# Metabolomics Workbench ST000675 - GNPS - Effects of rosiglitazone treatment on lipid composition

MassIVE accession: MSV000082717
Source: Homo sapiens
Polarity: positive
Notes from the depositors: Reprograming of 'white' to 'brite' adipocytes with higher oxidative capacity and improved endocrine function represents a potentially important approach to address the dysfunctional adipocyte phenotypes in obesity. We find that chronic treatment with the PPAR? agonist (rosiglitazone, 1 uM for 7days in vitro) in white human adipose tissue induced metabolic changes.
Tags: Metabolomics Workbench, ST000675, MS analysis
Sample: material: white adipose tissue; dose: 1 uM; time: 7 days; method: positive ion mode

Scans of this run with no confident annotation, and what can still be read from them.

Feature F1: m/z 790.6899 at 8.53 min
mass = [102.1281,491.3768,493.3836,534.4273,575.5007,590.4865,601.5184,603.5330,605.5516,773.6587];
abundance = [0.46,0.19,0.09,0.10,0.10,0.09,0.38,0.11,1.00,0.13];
ann = ["","C30H51O5+","","C33H58O5+•","C37H67O4+","","C39H69O4+","C39H71O4+","C39H73O4+",""]
Result: Ion formula probably C49H92NO6+. Estimated probability 0.52.

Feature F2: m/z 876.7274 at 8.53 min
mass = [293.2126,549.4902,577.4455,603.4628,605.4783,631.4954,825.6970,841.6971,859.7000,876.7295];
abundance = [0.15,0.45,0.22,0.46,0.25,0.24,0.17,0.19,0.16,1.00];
ann = ["C18H29O3+","C35H65O4+","C35H61O6+","C37H63O6+","C37H65O6+","C39H67O6+","","C53H93O7+ loss of H2O + NH3","C53H95O8+ loss of NH3","C53H98NO8+ (precursor)"]
Result: Ion formula probably C53H98NO8+.

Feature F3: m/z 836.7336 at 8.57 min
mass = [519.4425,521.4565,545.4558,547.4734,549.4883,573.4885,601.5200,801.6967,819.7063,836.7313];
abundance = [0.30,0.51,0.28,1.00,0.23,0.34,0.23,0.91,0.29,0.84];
ann = ["C33H59O4+","C33H61O4+","","C35H63O4+","C35H65O4+","","","C51H93O6+ loss of H2O + NH3","C51H95O7+ loss of NH3","C51H98NO7+ (precursor)"]
Result: Ion formula probably C51H98NO7+.

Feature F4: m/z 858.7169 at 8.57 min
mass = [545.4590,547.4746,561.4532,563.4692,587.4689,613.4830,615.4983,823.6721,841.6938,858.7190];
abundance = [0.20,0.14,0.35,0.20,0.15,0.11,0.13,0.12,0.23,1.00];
ann = ["C35H61O4+","C35H63O4+","C35H61O5+","C35H63O5+","C37H63O5+","C39H65O5+","C39H67O5+","","C53H93O7+ loss of NH3","C53H96NO7+ (precursor)"]
Result: Ion formula probably C53H96NO7+. Class: Glycerolipids. Estimated probability 0.90.

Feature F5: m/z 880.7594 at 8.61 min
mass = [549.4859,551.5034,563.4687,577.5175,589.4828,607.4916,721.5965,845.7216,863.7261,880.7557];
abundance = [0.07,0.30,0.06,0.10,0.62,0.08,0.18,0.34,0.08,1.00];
ann = ["C35H65O4+","C35H67O4+","C35H63O5+","C37H69O4+","","C37H67O6+","C44H81O7+","C53H97O7+ loss of H2O + NH3","","C53H102NO8+ (precursor)"]
Result: Ion formula C53H102NO8+; adduct and structure open. Estimated probability 0.97.

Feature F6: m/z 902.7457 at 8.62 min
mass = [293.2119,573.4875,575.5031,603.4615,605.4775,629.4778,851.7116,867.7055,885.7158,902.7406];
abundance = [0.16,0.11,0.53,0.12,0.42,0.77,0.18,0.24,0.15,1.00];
ann = ["C18H29O3+","C37H65O4+","C37H67O4+","C37H63O6+","C37H65O6+","C39H65O6+","","C55H95O7+ loss of H2O + NH3","C55H97O8+ loss of NH3","C55H100NO8+ (precursor)"]
Result: Ion formula probably C55H100NO8+.

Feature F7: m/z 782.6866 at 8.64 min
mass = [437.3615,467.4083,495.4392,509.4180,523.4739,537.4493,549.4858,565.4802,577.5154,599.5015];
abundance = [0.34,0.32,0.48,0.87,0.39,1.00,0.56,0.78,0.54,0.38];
ann = ["C27H49O4+","C29H55O4+","C31H59O4+","C31H57O5+","C33H63O4+","C33H61O5+","C35H65O4+","C35H65O5+","",""]
Result: Ion formula probably C47H92NO7+.

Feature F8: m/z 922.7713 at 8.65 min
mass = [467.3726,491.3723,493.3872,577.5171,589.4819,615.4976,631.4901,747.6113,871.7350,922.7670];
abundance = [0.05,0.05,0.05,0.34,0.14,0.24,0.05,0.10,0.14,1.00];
ann = ["C28H51O5+","C30H51O5+","C30H53O5+","C37H69O4+","C37H65O5+","","","C46H83O7+","","C55H104NO9+ (precursor)"]
Result: Ion formula probably C55H104NO9+.
